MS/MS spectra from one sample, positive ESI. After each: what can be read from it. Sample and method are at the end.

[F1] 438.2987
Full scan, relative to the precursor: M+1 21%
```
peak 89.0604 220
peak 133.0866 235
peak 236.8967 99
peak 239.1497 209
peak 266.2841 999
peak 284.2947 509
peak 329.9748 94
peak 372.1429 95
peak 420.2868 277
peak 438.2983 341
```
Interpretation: Composition C21H45NO6P+; not identified further. A better scan would help confirm this. It comes off at 134 s. Energy setting: 25.

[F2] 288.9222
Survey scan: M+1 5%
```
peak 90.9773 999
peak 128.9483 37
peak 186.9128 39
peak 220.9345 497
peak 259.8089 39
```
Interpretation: Reads as inorganic or metal-containing ion. It comes off at 131 s. Energy setting: 25.

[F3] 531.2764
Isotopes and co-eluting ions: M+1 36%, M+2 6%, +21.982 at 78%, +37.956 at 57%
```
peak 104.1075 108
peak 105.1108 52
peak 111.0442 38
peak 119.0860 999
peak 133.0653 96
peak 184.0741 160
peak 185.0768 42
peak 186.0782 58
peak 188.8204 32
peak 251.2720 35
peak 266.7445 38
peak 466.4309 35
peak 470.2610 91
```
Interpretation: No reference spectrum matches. Formula: undetermined. Low-mass fragments fit 119.0860 C9H11+, 104.1075 C5H14NO+. It comes off at 129 s. Energy setting: 25.

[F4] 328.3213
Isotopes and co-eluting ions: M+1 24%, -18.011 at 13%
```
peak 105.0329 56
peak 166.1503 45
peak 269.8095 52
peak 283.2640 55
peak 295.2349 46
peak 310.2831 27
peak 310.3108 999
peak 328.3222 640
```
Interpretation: Composition C20H42NO2+; not identified further. It comes off at 131 s. Energy setting: 25.

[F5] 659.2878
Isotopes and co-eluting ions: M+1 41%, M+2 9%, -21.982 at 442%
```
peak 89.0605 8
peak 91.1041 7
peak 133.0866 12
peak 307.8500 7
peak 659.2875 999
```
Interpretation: [M+Na]+ of C33H50O8P2; best candidate, uncertain: CC(C)(C)c1ccc(OP2(=O)OCC3(CO2)COP(=O)(Oc2ccc(C(C)(C)C)cc2C(C)(C)C)OC3)c(C(C)(C)C)c1. This ion alone may not settle the call. It comes off at 126 s. Energy setting: 25.

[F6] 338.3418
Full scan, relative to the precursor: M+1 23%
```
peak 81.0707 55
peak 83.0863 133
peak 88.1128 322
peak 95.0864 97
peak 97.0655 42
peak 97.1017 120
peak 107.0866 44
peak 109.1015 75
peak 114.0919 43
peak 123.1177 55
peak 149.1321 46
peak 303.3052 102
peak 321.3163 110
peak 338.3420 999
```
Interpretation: Likely formula C22H43NO ([M+H]+, ion C22H44NO+). It comes off at 139 s. Energy setting: 25.
Annotated peaks: 81.0707 C6H9+; 83.0863 C6H11+; 88.1128 C5H14N+; 95.0864 C7H11+; 97.0655 C6H9O+; 97.1017 C7H13+; 107.0866 C8H11+; 109.1015 C8H13+; 114.0919 C6H12NO+; 123.1177 C9H15+; 303.3052 C22H39+ (H2O + NH3 lost); 321.3163 C22H41O+ (NH3 lost); 338.3420 C22H44NO+ (precursor)

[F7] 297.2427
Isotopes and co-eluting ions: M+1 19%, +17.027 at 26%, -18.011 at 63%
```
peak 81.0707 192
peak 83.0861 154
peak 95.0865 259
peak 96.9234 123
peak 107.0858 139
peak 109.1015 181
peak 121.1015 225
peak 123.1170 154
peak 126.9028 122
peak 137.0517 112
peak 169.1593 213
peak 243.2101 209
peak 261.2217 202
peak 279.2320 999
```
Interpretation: Composition C18H33O3+; not identified further. It comes off at 133 s. Energy setting: 25.
Annotated peaks: 81.0707 C6H9+; 83.0861 C6H11+; 95.0865 C7H11+; 107.0858 C8H11+; 109.1015 C8H13+; 121.1015 C9H13+; 123.1170 C9H15+; 169.1593 C11H21O+; 261.2217 C18H29O+ (2 H2O lost)

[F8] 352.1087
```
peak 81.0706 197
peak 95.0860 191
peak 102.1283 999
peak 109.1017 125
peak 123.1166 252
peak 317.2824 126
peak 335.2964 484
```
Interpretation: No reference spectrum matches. Formula: undetermined. Low-mass fragments fit 109.1017 C8H13+, 102.1283 C6H16N+, 95.0860 C7H11+, 81.0706 C6H9+. The spectrum may be mixed. It comes off at 134 s. Energy setting: 25.

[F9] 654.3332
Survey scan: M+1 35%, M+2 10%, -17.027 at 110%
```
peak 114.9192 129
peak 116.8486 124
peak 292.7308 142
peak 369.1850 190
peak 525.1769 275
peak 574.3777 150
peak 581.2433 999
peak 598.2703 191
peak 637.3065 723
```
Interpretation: Ion formula probably C33H54NO8P2+. It comes off at 131 s. Energy setting: 25.

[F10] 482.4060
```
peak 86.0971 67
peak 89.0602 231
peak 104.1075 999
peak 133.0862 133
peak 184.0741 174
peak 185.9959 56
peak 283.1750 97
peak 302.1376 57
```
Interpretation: Ion formula probably C25H56NO7+. The spectrum may be mixed. It comes off at 138 s. Energy setting: 25.

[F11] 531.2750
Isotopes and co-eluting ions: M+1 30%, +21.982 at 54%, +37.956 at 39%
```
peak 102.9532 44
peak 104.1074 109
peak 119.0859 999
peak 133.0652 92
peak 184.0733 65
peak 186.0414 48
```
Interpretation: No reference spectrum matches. Formula: undetermined. Low-mass fragments fit 119.0859 C9H11+, 104.1074 C5H14NO+. It comes off at 137 s. Energy setting: 25.

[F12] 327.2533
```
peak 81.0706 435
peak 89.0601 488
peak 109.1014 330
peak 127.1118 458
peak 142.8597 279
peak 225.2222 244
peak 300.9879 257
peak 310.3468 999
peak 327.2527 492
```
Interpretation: Ion formula probably C19H35O4+. A better scan would help confirm this. The spectrum may be mixed. It comes off at 129 s. Energy setting: 25.
Annotated peaks: 81.0706 C6H9+; 109.1014 C8H13+; 127.1118 C8H15O+; 225.2222 C15H29O+; 327.2527 C19H35O4+ (precursor)

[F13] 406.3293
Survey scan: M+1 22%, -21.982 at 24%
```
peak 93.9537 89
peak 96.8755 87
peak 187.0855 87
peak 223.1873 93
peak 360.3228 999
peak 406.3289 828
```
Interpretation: Ion formula probably C23H45NNaO3+. A better scan would help confirm this. It comes off at 123 s. Energy setting: 25.

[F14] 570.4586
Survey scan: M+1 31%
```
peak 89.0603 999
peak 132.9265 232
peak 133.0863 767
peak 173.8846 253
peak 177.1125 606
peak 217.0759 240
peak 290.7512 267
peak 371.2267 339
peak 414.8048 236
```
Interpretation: Likely formula C29H60O9 ([M+NH4]+, ion C29H64NO9+). A better scan would help confirm this. It comes off at 133 s. Energy setting: 25.
Possible structures for C29H60O9 [M+NH4]+ (probability): CCCCCCCCCCCCCOCCOCCOCCOCCOCCOCCOCCOCCO 0.30; CCCCCCCCCCCC(C)OCCOCCOCCOCCOCCOCCOCCOCCO 0.04; CC(C)CCCCCCCCCCOCCOCCOCCOCCOCCOCCOCCOCCO 0.03; other 0.63
Annotated peaks: 89.0603 C4H9O2+; 133.0863 C6H13O3+; 177.1125 C8H17O4+

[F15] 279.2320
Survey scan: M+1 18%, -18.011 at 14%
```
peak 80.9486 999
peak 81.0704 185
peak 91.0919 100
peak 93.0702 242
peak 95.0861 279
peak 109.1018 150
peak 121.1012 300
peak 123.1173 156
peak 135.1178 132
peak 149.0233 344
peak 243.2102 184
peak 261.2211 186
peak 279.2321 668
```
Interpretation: Composition C18H31O2+; not identified further. It comes off at 128 s. Energy setting: 25.

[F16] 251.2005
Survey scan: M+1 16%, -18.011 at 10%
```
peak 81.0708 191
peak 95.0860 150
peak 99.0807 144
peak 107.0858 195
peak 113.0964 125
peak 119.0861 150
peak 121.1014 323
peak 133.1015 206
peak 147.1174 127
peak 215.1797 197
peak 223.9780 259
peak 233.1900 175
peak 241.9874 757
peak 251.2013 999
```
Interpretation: Composition C16H27O2+; not identified further. It comes off at 123 s. Energy setting: 25.
Annotated peaks: 81.0708 C6H9+; 95.0860 C7H11+; 99.0807 C6H11O+; 107.0858 C8H11+; 113.0964 C7H13O+; 119.0861 C9H11+; 121.1014 C9H13+; 133.1015 C10H13+; 147.1174 C11H15+; 215.1797 C16H23+ (2 H2O lost); 251.2013 C16H27O2+ (precursor)

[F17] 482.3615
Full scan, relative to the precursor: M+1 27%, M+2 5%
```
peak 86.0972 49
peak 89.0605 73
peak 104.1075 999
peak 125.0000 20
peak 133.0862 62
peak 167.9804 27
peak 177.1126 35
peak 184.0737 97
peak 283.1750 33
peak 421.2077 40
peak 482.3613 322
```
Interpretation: Tentatively the lipid LPC O-16:0 (C24H52NO6P, [M+H]+). It comes off at 132 s. Energy setting: 25.
Annotated peaks: 86.0972 C5H12N+; 104.1075 C5H14NO+; 184.0737 C5H15NO4P+; 482.3613 C24H53NO6P+ (precursor)

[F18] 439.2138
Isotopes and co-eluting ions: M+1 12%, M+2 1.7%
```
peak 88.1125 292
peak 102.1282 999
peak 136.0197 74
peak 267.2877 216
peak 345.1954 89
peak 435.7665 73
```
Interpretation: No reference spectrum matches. Formula: undetermined. Low-mass fragments fit 102.1282 C6H16N+, 88.1125 C5H14N+. It comes off at 133 s. Energy setting: 25.

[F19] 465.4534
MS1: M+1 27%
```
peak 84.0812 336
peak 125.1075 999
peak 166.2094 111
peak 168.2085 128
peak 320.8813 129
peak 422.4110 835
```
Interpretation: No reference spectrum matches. Formula: undetermined. Low-mass fragments fit 125.1075 C7H13N2+, 84.0812 C5H10N+. It comes off at 128 s. Energy setting: 25.

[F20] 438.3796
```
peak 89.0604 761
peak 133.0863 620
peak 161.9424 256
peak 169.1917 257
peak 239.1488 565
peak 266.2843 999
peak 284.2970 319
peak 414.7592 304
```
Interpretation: Ion formula probably C23H52NO6+. The call may need more than this one scan. The spectrum may be mixed. It comes off at 136 s. Energy setting: 25.

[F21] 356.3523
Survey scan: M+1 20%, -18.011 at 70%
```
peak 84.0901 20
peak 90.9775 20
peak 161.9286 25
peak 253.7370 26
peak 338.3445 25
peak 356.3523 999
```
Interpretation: Composition C22H46NO2+; not identified further. It comes off at 127 s. Energy setting: 25.

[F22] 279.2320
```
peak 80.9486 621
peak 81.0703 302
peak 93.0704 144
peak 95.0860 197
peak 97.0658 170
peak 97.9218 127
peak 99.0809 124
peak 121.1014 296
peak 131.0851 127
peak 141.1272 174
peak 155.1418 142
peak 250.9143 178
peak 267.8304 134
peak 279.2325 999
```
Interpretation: Ion formula probably C18H31O2+. The spectrum may be mixed. It comes off at 136 s. Energy setting: 25.
Annotated peaks: 81.0703 C6H9+; 93.0704 C7H9+; 95.0860 C7H11+; 97.0658 C6H9O+; 99.0809 C6H11O+; 121.1014 C9H13+; 141.1272 C9H17O+; 279.2325 C18H31O2+ (precursor)

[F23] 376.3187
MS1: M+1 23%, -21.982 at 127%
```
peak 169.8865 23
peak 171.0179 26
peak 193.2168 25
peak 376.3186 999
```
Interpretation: Composition C22H43NNaO2+; not identified further. This ion alone may not settle the call. It comes off at 139 s. Energy setting: 25.

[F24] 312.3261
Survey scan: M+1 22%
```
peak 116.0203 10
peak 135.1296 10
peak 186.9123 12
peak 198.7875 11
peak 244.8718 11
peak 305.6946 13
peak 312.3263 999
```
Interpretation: Ion formula probably C20H42NO+. A better scan would help confirm this. It comes off at 128 s. Energy setting: 25.

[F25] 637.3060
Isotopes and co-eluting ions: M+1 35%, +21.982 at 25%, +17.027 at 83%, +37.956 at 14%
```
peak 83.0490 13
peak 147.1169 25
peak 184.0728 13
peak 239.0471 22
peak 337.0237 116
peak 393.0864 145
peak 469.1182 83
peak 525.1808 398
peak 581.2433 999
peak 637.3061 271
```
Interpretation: Ion formula probably C33H51O8P2+. This ion alone may not settle the call. It comes off at 127 s. Energy setting: 25.

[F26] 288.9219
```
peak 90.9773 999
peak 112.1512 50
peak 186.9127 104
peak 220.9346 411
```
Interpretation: Reads as inorganic or metal-containing ion. It comes off at 123 s. Energy setting: 25.

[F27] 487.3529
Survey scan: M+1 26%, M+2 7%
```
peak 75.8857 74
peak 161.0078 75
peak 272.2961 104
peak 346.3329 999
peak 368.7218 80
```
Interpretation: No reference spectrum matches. Tentative formulas, best first: C29H47N2O4+, score 0.40. It comes off at 126 s. Energy setting: 25.

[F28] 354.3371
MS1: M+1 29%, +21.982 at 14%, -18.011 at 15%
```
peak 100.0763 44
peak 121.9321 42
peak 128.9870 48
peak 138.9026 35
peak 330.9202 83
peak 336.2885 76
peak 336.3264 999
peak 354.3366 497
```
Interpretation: Composition C22H44NO2+; not identified further. It comes off at 132 s. Energy setting: 25.

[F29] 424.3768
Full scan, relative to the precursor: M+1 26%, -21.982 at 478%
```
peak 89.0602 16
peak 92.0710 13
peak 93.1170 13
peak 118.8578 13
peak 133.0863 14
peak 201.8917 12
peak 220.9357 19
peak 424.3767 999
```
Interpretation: Composition C24H51NNaO3+; not identified further. This ion alone may not settle the call. It comes off at 135 s. Energy setting: 25.

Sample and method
Sample origin: Homo sapiens
Acquired on: Thermo Q Exactive Orbitrap
Run details: blank or medium control
Sample metadata: method: positive ion mode; genotype: control shRNA (shNC); strain: RCC4; medium: DMEM with 10% fetal bovine serum; material: renal cancer cells; extract: methanol-chloroform lipid extraction
Title: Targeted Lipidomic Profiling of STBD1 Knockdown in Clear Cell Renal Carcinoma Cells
